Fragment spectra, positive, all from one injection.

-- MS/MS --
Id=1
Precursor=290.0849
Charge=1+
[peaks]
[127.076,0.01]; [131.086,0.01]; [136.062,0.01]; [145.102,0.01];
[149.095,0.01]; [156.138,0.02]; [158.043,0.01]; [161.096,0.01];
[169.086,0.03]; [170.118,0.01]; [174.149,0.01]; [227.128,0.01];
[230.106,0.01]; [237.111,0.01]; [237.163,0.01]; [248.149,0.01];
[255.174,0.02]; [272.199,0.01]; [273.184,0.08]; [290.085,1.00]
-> Ion formula probably C10H13N5NaO4+. Another ion of the same compound would help confirm this. tR 3.9 min.

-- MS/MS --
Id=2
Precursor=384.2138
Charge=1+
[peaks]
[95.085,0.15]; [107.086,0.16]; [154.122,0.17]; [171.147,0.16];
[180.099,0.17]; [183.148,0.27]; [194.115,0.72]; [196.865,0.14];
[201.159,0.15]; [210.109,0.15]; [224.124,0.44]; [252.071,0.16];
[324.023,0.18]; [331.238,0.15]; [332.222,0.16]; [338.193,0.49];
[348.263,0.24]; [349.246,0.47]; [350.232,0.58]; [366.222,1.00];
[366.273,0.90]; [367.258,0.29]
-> Low-mass fragments fit 154.122 C9H16NO+, 107.086 C8H11+, 95.085 C7H11+. No confident formula. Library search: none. tR 4.0 min.

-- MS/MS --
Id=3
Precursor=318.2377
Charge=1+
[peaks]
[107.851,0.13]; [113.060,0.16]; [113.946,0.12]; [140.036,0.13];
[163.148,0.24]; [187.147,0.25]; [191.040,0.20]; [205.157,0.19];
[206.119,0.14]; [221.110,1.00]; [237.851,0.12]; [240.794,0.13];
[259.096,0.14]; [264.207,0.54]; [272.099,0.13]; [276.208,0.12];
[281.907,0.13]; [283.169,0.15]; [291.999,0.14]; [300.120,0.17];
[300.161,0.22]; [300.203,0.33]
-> Neutral losses: 3 H2O to 264.207. No confident formula. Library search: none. tR 4.0 min.

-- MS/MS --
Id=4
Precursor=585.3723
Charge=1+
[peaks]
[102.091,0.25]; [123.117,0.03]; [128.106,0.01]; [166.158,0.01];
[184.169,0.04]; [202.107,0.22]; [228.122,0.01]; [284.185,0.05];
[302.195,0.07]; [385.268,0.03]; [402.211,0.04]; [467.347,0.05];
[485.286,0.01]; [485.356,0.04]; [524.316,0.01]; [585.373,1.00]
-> Likely formula C30H52N2O9 ([M+H]+, ion C30H53N2O9+). tR 4.0 min.
Assigned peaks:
- 102.091 C5H12NO+
- 123.117 C9H15+
- 184.169 C11H22NO+
- 202.107 C9H16NO4+
- 228.122 C11H18NO4+
- 284.185 C15H26NO4+
- 302.195 C15H28NO5+
- 385.268 C20H37N2O5+
- 402.211 C19H32NO8+
- 467.347 C26H47N2O5+
- 485.286 C24H41N2O8+
- 485.356 C26H49N2O6+
- 585.373 C30H53N2O9+ (precursor)

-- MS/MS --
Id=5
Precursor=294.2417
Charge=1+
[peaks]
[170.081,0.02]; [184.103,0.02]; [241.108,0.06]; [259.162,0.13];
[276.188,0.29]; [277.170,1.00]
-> Composition C18H32NO2+; not identified further. This scan alone may not settle the call. Some main peaks are unassigned, so the spectrum may be mixed. tR 4.1 min.

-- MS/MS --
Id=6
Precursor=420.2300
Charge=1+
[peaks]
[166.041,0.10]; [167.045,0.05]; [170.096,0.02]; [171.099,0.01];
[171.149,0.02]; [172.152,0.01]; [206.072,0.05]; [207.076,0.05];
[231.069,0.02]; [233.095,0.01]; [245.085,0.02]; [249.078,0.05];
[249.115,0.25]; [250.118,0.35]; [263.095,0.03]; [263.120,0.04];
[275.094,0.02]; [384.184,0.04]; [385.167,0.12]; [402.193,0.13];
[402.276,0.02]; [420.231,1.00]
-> Low-mass fragments fit 171.149 C9H19N2O+, 170.096 C12H12N+. No confident formula. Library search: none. tR 4.2 min.

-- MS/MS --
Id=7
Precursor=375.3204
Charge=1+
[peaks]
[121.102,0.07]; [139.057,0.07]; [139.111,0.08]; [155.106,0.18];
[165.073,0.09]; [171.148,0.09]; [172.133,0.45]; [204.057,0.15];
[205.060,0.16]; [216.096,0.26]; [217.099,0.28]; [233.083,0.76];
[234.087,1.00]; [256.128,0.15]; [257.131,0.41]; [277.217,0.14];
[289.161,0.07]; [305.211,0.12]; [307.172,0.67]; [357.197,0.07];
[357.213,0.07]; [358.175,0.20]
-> Low-mass fragments fit 155.106 C9H15O2+. No confident formula. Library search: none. tR 4.4 min.

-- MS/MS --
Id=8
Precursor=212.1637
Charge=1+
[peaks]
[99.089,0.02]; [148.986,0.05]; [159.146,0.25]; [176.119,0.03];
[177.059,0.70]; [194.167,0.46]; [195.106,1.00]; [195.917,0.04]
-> Ion formula probably C12H22NO2+. Some main peaks are unassigned, so the spectrum may be mixed. tR 4.5 min.

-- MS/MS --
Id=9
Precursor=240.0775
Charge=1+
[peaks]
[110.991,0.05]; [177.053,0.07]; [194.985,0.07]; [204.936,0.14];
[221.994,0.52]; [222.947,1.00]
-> Composition C12H15ClNO2+; not identified further. This scan alone may not settle the call. Some main peaks are unassigned, so the spectrum may be mixed. tR 4.6 min.

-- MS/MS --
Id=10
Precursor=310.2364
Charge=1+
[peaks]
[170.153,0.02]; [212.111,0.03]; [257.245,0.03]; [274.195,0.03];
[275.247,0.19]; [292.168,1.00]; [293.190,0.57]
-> Composition C18H32NO3+; not identified further. This scan alone may not settle the call. Some main peaks are unassigned, so the spectrum may be mixed. tR 4.8 min.

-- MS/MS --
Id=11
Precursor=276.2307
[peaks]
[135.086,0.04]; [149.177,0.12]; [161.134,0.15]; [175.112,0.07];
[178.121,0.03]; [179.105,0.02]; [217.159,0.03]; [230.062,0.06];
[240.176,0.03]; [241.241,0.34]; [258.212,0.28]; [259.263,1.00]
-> Composition C18H30NO+; not identified further. This scan alone may not settle the call. Some main peaks are unassigned, so the spectrum may be mixed. tR 5.0 min.

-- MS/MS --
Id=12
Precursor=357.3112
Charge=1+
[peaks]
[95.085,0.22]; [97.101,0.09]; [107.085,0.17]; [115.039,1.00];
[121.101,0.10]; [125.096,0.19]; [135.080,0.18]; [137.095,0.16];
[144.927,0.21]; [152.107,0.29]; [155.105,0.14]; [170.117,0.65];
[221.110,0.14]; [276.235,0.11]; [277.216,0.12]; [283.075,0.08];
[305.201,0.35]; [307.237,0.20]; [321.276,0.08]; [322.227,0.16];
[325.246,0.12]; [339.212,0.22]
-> Low-mass fragments fit 170.117 C9H16NO2+, 125.096 C8H13O+, 121.101 C9H13+, 115.039 C5H7O3+, 107.085 C8H11+, 97.101 C7H13+, 95.085 C7H11+. No confident formula. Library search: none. tR 5.1 min.

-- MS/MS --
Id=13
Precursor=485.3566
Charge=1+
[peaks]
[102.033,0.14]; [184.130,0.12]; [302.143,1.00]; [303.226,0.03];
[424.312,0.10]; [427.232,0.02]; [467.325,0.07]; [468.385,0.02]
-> Composition C26H49N2O6+; not identified further. This scan alone may not settle the call. Some main peaks are unassigned, so the spectrum may be mixed. tR 5.2 min.

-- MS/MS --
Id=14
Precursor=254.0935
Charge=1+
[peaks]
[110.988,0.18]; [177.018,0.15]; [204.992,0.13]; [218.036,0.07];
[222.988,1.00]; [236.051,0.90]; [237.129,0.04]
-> Composition C13H17ClNO2+; not identified further. This scan alone may not settle the call. Some main peaks are unassigned, so the spectrum may be mixed. tR 5.3 min.

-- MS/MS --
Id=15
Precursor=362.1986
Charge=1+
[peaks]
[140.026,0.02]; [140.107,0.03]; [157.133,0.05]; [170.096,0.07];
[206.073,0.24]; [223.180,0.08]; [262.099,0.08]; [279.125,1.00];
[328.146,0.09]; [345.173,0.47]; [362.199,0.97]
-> Neutral losses: NH3 to 345.173. Candidate ion formulas, none certain: C20H29ClN3O+, score 0.52. If right, neutral C20H28ClN3O, [M+H]+. If C20H29ClN3O+: fragment formulas: 345.173 C20H26ClN2O+, 279.125 C15H20ClN2O+, 262.099 C15H17ClNO+, 223.180 C13H23N2O+, 206.073 C12H13ClN+, 170.096 C12H12N+, 157.133 C8H17N2O+. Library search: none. tR 5.3 min.

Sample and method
Source: Mus musculus
MS platform: LTQ Orbitrap Velos
Study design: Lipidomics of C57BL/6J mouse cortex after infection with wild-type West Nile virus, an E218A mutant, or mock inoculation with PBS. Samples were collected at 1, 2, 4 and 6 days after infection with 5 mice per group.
Time: 6 days
Treatment: wild-type West Nile virus
Extract: MPLEx chloroform/methanol, lipid phase
Method: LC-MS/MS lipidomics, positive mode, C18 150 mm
Strain: C57BL/6J
Material: brain cortex
Title: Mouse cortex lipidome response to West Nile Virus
Keywords: omics, lipidomics, WNV
